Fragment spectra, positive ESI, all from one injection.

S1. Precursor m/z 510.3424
102.055 15
120.066 41
133.101 9 C10H13+
145.099 9
157.098 7
159.118 12 C12H15+
184.071 8
185.132 8 C14H17+
187.110 7 C13H15O+
189.129 12 C13H17O+
199.147 14 C15H19+
202.107 20 C9H16NO4+
209.133 40 C16H17+
211.150 16
213.165 25 C16H21+
215.179 7 C16H23+
223.149 10 C17H19+
225.167 7
227.143 25 C16H19O+
227.180 17 C17H23+
228.141 8
229.156 10 C16H21O+
237.163 9 C18H21+
239.177 8 C18H23+
241.190 9
243.173 9 C17H23O+
255.172 7 C18H23O+
293.228 7
295.206 14
319.240 42
320.250 15
337.251 100
338.213 7 C15H32NO7+ (C13H16 lost)
338.256 29
456.311 59 C28H42NO4+ (3 H2O lost)
457.315 21
Interpretation: Tentative composition C28H48NO7+. This scan alone may not settle the call. Retention time: 271 s.

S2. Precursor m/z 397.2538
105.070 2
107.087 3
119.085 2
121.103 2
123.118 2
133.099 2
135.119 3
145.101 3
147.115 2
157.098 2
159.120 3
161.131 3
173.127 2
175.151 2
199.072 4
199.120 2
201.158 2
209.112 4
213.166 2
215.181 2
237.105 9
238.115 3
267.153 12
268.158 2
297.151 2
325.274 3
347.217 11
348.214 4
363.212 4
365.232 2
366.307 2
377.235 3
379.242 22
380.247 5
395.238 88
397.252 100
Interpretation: Tentative composition C20H38NaO6+. This scan alone may not settle the call. Retention time: 342 s.

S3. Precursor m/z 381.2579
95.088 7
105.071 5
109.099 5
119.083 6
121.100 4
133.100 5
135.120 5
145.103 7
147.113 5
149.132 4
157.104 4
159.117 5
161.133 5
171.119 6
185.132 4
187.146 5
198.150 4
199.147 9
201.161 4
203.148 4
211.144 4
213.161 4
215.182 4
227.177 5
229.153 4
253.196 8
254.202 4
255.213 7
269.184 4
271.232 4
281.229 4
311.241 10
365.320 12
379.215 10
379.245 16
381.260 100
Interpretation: Tentative composition C20H38NaO5+. Another ion of the same compound would help confirm this. Retention time: 332 s.

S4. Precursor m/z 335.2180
101.058 2
105.070 5 C8H9+
107.050 4
107.083 2
109.102 3
117.069 3
119.082 3
133.065 2
133.093 2
135.069 2
137.096 3
138.104 2
143.088 3
145.104 4
149.094 3
151.106 3
154.123 3
157.103 4
161.136 3
163.107 2
171.118 3
173.131 4
175.140 3
199.112 2
218.117 3
218.166 10
246.162 11
277.228 6
278.185 100
285.107 2
294.242 7
305.129 3
305.217 4
306.181 3
333.204 7
335.217 48 C20H31O4+ precursor
Interpretation: Tentative composition C20H31O4+. This scan alone may not settle the call. Retention time: 329 s.
Structure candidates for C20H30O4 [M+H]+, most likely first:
  0.15 C=CC1(C)CC(O)C2(CCC3C(C)(C(=O)O)CCCC3(C)C2=O)C1
  0.06 CC1(C(=O)O)CCCC2(C)C3CCC4CC3(CCC12)CC4C(=O)O
  0.03 Agathic acid, C=C1CCC2C(C)(C(=O)O)CCCC2(C)C1CCC(C)=CC(=O)O
  0.03 CC12CCC3C4(C)CCCC(C)(C(=O)O)C4CCC3(C1)C(O)C2=O
  0.73 none of these

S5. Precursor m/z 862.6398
259.167 1
319.241 2
337.251 6 C24H33O+
338.255 2
369.276 91 C25H37O2+
370.280 25
371.283 3
387.287 100 C25H39O3+
388.291 27
389.292 4
405.298 15 C25H41O4+
406.301 4
423.309 4 C25H43O5+
424.314 1
437.248 1
440.334 17
441.337 5
442.280 1
445.290 12
504.302 2
845.613 1
Interpretation: Tentative composition C50H88NO10+. Another ion of the same compound would help confirm this. Retention time: 339 s.

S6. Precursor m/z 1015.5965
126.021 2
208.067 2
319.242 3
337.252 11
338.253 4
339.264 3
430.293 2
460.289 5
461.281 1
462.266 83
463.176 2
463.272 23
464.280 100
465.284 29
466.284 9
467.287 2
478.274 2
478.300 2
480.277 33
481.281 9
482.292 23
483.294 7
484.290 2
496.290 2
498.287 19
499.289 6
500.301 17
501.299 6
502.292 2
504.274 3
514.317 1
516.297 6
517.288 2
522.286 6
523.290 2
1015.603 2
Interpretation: Tentative composition C54H88NaO16+. Another ion of the same compound would help confirm this. Retention time: 279 s.

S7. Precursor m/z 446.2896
114.091 11 C6H12NO+
130.049 12 C5H8NO3+
137.044 11 C4H9O5+
137.094 10
145.099 11
158.083 12
171.112 12
181.103 11
185.131 28 C14H17+
193.112 11
197.129 15
198.138 11
199.149 18 C15H19+
209.132 30 C16H17+
211.149 21 C16H19+
213.167 11
223.152 17 C10H23O5+
225.164 18 C17H21+
227.141 49 C16H19O+
228.146 12
235.151 22 C11H23O5+
241.155 11
249.156 12
253.161 41
275.174 13
279.175 15
293.197 12
317.225 47 C24H29+ (C2H11NO5 lost)
335.235 100 C24H31O+ (C2H9NO4 lost)
336.239 32
353.242 30
371.258 10 C24H35O3+ (C2H5NO2 lost)
410.263 14
412.217 15
428.282 15 C26H38NO4+ (H2O lost)
429.279 15
Interpretation: Tentatively 7-oxo-glycodeoxycholate, CC(CCC(=O)NCC(=O)O)C1CCC2C3C(=O)CC4CC(O)CCC4(C)C3CC(O)C12C (C26H41NO6, [M+H-H2O]+). Likely class: Steroids and steroid derivatives. Retention time: 257 s.
Structure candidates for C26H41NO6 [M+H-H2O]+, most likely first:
  0.51 7-oxo-glycodeoxycholate, CC(CCC(=O)NCC(=O)O)C1CCC2C3C(=O)CC4CC(O)CCC4(C)C3CC(O)C12C
  0.49 none of these

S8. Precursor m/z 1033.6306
184.070 2
245.192 2
253.195 2
255.206 1
271.202 2
337.252 5
338.258 2
365.319 42
366.322 13
383.329 72 C27H43O+
384.331 22
385.342 3
401.338 36 C27H45O2+
402.341 11
419.350 2
462.264 31
463.285 90
464.286 30
465.286 8
466.292 7
467.305 2
468.307 2
480.277 14
481.296 100
482.300 31
483.298 10
498.292 7
499.293 5
500.294 3
516.299 5
517.313 7
518.321 2
837.691 2
855.715 2
873.724 2
935.666 1
Interpretation: Tentative composition C54H97O14S2+. Retention time: 325 s.

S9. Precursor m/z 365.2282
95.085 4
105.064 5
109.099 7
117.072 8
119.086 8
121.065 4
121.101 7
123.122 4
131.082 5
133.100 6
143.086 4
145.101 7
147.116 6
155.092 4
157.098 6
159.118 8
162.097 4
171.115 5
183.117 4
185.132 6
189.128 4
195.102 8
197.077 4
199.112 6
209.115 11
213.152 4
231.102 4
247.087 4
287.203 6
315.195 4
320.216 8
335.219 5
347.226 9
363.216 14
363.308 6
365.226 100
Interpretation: Precursor loses CH2O to 335.219. Small ions: 121.101 C9H13+, 119.086 C9H11+, 105.064 C3H9N2O2+. Retention time: 322 s.

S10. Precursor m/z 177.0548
115.040 3
115.059 4
116.057 5
119.092 3
121.028 32 C7H5O2+ (C3H4O lost)
122.031 4
128.058 5
131.070 5
131.978 5
135.064 4
135.084 4
135.101 4
146.022 13
147.081 3
148.915 3
149.023 100 C8H5O3+ (C2H4 lost)
150.020 3
159.115 3
Interpretation: Composition C10H9O3+; not identified further. This scan alone may not settle the call. Retention time: 294 s.
Structure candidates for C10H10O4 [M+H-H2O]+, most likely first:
  0.32 Monoethyl phthalate, CCOC(=O)c1ccccc1C(=O)O
  0.68 none of these

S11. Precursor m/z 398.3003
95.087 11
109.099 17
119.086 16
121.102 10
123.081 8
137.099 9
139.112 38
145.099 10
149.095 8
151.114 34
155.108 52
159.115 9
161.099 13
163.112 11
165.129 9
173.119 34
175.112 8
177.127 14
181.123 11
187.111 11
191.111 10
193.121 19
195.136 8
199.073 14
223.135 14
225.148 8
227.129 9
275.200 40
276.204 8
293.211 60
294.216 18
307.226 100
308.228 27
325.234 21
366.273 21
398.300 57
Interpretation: Precursor loses CH4O to 366.273. Small ions: 121.102 C9H13+. Retention time: 286 s.

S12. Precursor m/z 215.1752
95.088 12
98.062 8
108.081 6 C7H10N+ (C4H13NO2 lost)
109.102 6 C8H13+ (C3H10N2O2 lost)
112.075 9 C6H10NO+ (C5H13NO lost)
112.117 6
126.064 7
128.143 100 C8H18N+ (C3H5NO2 lost)
129.118 7
129.143 16
137.136 5
145.100 8
154.121 45 C9H16NO+ (C2H7NO lost)
154.158 10 C10H20N+ (CH3NO2 lost)
155.125 5
159.072 9
171.148 10 C9H19N2O+ (C2H4O lost)
187.125 5
197.164 22 C11H21N2O+ (H2O lost)
199.149 6
215.175 38 C11H23N2O2+ precursor
Interpretation: C11H23N2O2+; most likely C11H22N2O2 as [M+H]+. No structure assigned. Retention time: 260 s.

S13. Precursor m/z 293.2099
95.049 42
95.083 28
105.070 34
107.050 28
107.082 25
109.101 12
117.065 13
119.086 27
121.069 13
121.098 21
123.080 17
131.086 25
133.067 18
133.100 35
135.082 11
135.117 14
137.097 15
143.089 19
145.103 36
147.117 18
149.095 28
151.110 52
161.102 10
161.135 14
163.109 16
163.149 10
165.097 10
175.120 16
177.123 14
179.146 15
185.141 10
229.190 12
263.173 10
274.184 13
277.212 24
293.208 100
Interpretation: Tentative composition C18H29O3+. Retention time: 321 s.

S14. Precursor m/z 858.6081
158.082 2
215.180 2
304.192 1
321.256 3
339.266 9 C24H35O+
340.268 2
413.305 1
414.298 100 C26H40NO3+
415.302 30
416.303 4
432.308 19 C26H42NO4+
433.314 6
450.319 11 C26H44NO5+
451.323 3
Interpretation: Tentative composition C50H84NO10+. Another ion of the same compound would help confirm this. Retention time: 308 s.

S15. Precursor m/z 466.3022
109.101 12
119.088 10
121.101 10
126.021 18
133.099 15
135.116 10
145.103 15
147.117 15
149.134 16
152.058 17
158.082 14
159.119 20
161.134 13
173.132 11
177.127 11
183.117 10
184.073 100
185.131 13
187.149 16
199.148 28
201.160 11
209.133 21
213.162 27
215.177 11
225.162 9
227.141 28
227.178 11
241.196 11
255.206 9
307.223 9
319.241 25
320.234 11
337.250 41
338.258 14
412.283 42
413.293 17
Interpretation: Small ions: 147.117 C11H15+, 121.101 C9H13+. Retention time: 321 s.

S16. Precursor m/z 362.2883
95.084 32 C7H11+
105.068 28 C8H9+
107.086 34 C8H11+
109.103 100
117.065 21
119.086 51 C9H11+
121.101 24 C9H13+
125.097 56 C8H13O+
131.084 33 C10H11+
133.100 55 C10H13+
135.080 27 C9H11O+
135.118 33 C10H15+
143.085 24 C11H11+
147.079 26 C10H11O+
147.116 21 C11H15+
149.130 36
151.112 56 C10H15O+
155.106 42 C9H15O2+
159.117 56 C12H15+
161.093 42
161.130 28
163.075 24 C10H11O2+ (C9H29NO3 lost)
173.117 70 C9H17O3+ (C10H23NO2 lost)
177.128 40 C12H17O+ (C7H23NO4 lost)
179.139 21
181.101 21
187.110 26 C13H15O+ (C6H25NO4 lost)
189.099 45
193.121 22 C12H17O2+ (C7H23NO3 lost)
207.104 46
209.153 36
227.164 46
277.210 43
283.118 26
301.134 30
360.295 41
Interpretation: Tentative composition C19H40NO5+. Retention time: 296 s.

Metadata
Source given for the study: animalia
Acquired on: maXis
Preparation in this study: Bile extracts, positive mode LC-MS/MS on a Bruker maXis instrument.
Material: bile
Method: positive mode LC-MS/MS, maXis
Project: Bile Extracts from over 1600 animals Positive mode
